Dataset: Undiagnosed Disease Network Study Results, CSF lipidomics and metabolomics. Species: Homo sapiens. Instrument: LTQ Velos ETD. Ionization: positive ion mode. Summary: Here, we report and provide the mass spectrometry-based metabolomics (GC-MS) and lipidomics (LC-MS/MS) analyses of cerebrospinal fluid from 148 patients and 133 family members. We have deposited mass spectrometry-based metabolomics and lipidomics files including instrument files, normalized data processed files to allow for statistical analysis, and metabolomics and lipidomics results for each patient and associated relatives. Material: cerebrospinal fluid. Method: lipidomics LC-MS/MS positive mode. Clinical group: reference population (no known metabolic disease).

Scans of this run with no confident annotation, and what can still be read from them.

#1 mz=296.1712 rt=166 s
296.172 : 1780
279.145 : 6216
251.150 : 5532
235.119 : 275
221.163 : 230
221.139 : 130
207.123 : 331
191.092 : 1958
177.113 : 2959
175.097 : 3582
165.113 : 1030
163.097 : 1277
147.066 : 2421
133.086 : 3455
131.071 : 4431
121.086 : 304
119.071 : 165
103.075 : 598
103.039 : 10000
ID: Tentatively 1,4,7,10,13,16-hexaoxacyclooctadecan-2-one, O=C1COCCOCCOCCOCCOCCO1 (C12H22O7, [M+NH4]+). Confidence 0.52.
Assigned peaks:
  296.172 = C12H26NO7+ (precursor)
  279.145 = C12H23O7+ (NH3 lost)
  251.150 = C11H23O6+ (CH3NO lost)
  191.092 = C8H15O5+
  177.113 = C8H17O4+
  175.097 = C8H15O4+
  165.113 = C7H17O4+
  163.097 = C7H15O4+
  147.066 = C6H11O4+
  133.086 = C6H13O3+
  131.071 = C6H11O3+
  103.075 = C5H11O2+
  103.039 = C4H7O3+
Ranked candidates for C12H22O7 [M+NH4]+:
  0.52 1,4,7,10,13,16-hexaoxacyclooctadecan-2-one, O=C1COCCOCCOCCOCCOCCO1
  0.06 2-(1,4,7,10,13-pentaoxacyclopentadec-2-yl)acetic acid, O=C(O)CC1COCCOCCOCCOCCO1
  0.42 other

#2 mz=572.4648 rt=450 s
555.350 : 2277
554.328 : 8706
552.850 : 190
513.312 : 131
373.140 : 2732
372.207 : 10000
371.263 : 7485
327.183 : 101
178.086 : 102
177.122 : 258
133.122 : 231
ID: Tentative composition C29H64NO9+. The selected precursor is its M+2 isotope peak.

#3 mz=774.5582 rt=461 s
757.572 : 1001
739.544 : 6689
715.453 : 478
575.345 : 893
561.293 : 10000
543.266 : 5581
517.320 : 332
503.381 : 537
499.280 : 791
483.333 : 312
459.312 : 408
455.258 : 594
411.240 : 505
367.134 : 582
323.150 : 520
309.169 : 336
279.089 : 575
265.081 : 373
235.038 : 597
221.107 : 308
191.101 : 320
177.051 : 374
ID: Composition C38H80NO14+; not identified further. This scan alone may not settle the call. Much of the strong signal is not assigned to this ion.

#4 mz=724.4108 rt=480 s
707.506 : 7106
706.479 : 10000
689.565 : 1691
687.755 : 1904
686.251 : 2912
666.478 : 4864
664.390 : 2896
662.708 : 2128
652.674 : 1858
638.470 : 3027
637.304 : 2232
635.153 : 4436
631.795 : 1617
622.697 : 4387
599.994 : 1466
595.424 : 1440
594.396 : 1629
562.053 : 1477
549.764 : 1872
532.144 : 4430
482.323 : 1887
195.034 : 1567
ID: Mass differences fit C2H4O2 to 664.390.

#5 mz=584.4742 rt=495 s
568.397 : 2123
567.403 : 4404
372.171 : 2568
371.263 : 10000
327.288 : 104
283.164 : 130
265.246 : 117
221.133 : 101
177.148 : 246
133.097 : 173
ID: Tentative composition C30H66NO9+. This scan alone may not settle the call.

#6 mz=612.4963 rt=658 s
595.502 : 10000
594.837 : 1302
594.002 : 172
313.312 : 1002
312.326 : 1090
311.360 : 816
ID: Ranked ion formulas (unconfirmed): C39H66NO4+ (score 0.13, explains 68%).

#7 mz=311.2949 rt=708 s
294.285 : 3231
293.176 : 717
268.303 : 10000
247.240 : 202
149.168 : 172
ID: Tentative composition C20H39O2+.

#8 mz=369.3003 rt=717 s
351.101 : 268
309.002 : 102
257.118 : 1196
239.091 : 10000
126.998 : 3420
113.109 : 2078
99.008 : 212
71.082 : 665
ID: Composition C22H41O4+; not identified further. This scan alone may not settle the call. Much of the strong signal is not assigned to this ion.

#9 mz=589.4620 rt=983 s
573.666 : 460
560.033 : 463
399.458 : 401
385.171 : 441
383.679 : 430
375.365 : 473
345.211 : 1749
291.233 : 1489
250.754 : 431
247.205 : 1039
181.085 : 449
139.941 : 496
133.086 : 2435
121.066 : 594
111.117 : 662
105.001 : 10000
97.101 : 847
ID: By mass alone: 111.117 C8H15+, 97.101 C7H13+.

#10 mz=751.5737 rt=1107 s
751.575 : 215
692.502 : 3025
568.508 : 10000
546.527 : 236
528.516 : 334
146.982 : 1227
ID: Likely the lipid SM 36:2;O2 (C41H81N2O6P, [M+Na]+). Confidence 0.88.
Assigned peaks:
  751.575 = C41H81N2NaO6P+ (precursor)
  692.502 = C38H72NNaO6P+ (C3H9N lost)
  146.982 = C2H5NaO4P+

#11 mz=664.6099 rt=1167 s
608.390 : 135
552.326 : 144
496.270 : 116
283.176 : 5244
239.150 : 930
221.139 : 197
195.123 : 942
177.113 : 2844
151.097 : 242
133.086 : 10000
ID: Tentative composition C38H82NO7+. Confidence 0.58.
Assigned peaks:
  283.176 = C12H27O7+
  239.150 = C10H23O6+
  195.123 = C8H19O5+
Ranked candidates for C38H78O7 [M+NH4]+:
  0.19 CCCCCCCCCCCCCCCCCCCCCCCCCCOCCOCCOCCOCCOCCOCCO (in silico)
  0.81 other

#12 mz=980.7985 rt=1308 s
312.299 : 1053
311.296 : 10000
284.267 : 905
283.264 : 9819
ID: Tentatively CCCCCCCCCCCCCCCCCC(=O)OCCOCCOCCOCCOCCOCCOCCOCCOCCOCCOC(=O)CCCCCCCCCCCCCCC or a related isomer (C54H106O13, [M+NH4]+). Confidence 0.69.
Assigned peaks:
  311.296 = C20H39O2+
  283.264 = C18H35O2+
Ranked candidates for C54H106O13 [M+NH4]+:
  0.69 CCCCCCCCCCCCCCCCCC(=O)OCCOCCOCCOCCOCCOCCOCCOCCOCCOCCOC(=O)CCCCCCCCCCCCCCC
  0.31 other

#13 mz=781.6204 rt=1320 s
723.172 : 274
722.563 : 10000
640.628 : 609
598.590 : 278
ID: Ion C43H87N2NaO6P+, likely [M+Na]+ of C43H87N2O6P; structure open. Class: Sphingolipids. This scan alone may not settle the call. Confidence 0.90.

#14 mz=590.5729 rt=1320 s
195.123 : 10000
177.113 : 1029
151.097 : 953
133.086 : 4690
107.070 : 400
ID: Tentative composition C35H76NO5+. Confidence 0.54.
Assigned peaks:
  195.123 = C8H19O5+
  151.097 = C6H15O4+
  107.070 = C4H11O3+

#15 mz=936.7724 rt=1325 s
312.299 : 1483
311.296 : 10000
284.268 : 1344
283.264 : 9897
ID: Likely CCCCCCCCCCCCCCCCCC(=O)OCCOCCOCCOCCOCCOCCOCCOCCOCCOC(=O)CCCCCCCCCCCCCCC or a close isomer (C52H102O12, [M+NH4]+). Class: Glycerolipids. Confidence 0.75.
Assigned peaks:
  311.296 = C20H39O2+
  283.264 = C18H35O2+
Ranked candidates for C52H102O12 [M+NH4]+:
  0.75 CCCCCCCCCCCCCCCCCC(=O)OCCOCCOCCOCCOCCOCCOCCOCCOCCOC(=O)CCCCCCCCCCCCCCC
  0.25 other

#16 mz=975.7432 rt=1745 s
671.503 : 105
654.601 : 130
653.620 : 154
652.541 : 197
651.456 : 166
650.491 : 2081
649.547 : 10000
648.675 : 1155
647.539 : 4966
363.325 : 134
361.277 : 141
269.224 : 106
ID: Ion C63H100NaO6+, likely [M+Na]+ of C63H100O6; structure open. This ion alone may not settle the call. Confidence 0.85.
Assigned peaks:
  649.547 = C40H73O6+
